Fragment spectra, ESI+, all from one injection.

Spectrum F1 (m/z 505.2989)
strong (>30%): 229.1543 [C11H21N2O3+] 136.0753 [C8H10NO+]
medium (5-30%): 230.1598 249.1632 [C19H21+] 183.1447
weak (<5%): 249.0825 [C7H13N4O6+] 155.0802 [C7H11N2O2+] 129.1003 [C6H13N2O+] 137.0804 181.0579 91.0537 211.1499 201.1211 337.1888 110.0701 219.0807 284.1299 271.1077
Annotation?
Tentatively CCC(C)C(NC(=O)C1CCCN1C(=O)C(NC(=O)C(N)Cc1ccc(O)cc1)C(C)CC)C(=O)O or a related isomer (C26H40N4O6, [M+H]+). Eluted at 3.5 min.
Possible structures for C26H40N4O6 [M+H]+ (probability): CCC(C)C(NC(=O)C1CCCN1C(=O)C(NC(=O)C(N)Cc1ccc(O)cc1)C(C)CC)C(=O)O 0.38; CCC(C)C(NC(=O)C1CCCN1C(=O)C(CC(C)C)NC(=O)C(N)Cc1ccc(O)cc1)C(=O)O (in silico) 0.03; CCC(C)C(NC(=O)C(N)Cc1ccc(O)cc1)C(=O)N1CCCC1C(=O)NC(CC(C)C)C(=O)O (in silico) 0.03; not listed 0.56

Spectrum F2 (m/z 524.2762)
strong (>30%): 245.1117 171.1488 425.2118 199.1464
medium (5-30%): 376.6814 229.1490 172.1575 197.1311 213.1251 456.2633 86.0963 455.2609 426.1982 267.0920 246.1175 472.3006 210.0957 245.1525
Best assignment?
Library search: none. Formula: undetermined. Low-mass fragments fit 86.0963 C5H12N+. Eluted at 3.8 min.

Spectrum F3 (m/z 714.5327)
strong (>30%): 283.2635 [C18H35O2+]
medium (5-30%): 284.2629 175.0956 [C8H15O4+] 133.0971 221.1354
weak (<5%): 285.2631
What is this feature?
Tentatively CCCCCCCCCCCCCCCC(=O)OCCOCCOCCOCCOCCOCCOCCOCCOCCOCCO or a related isomer (C36H72O12, [M+NH4]+). Likely class: Fatty Acyls. A better scan would help confirm this. Eluted at 8.5 min.
Possible structures for C36H72O12 [M+NH4]+ (probability): CCCCCCCCCCCCCCCC(=O)OCCOCCOCCOCCOCCOCCOCCOCCOCCOCCO 0.63; not listed 0.37

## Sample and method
Mass spectrometer: maXis
Setting: bioreactor
Time: 3 h
Treatment: Tyrosocholic acid
Data set: Bile Acid Bioreactor Samples
